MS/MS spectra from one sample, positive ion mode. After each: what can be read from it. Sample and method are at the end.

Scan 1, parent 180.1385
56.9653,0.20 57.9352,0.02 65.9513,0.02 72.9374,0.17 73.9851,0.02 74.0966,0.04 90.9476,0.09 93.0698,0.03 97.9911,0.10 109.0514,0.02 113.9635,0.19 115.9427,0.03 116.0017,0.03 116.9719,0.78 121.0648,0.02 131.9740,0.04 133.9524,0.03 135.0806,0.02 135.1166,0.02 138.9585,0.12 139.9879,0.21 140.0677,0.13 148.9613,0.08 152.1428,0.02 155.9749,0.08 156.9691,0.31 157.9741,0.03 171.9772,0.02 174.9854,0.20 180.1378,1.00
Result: Ion formula probably C11H18NO+. Much of the strong signal is not assigned to this ion. RT 10.1 min.

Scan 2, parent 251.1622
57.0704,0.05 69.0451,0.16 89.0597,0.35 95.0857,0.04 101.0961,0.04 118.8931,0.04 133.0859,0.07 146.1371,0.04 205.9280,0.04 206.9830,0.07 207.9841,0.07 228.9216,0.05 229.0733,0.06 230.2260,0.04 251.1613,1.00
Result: By mass alone: 95.0857 C7H11+, 89.0597 C4H9O2+, 57.0704 C4H9+. Possible markers: 89.0597 (polyethylene glycol unit). No formula scored well. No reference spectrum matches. RT 10.1 min.

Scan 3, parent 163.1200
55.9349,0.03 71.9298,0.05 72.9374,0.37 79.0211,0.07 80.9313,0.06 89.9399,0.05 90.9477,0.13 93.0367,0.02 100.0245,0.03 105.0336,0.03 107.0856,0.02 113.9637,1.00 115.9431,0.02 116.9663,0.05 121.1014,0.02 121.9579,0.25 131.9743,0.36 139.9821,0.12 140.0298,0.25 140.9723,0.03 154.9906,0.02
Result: Likely inorganic or metal-containing ion. Estimated probability 0.80. RT 10.1 min.

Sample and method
MS platform: Q Exactive
Sample: run type: blank
Dataset: ABX 3D Mouse Plates 22-28
Keywords: 3DMouse
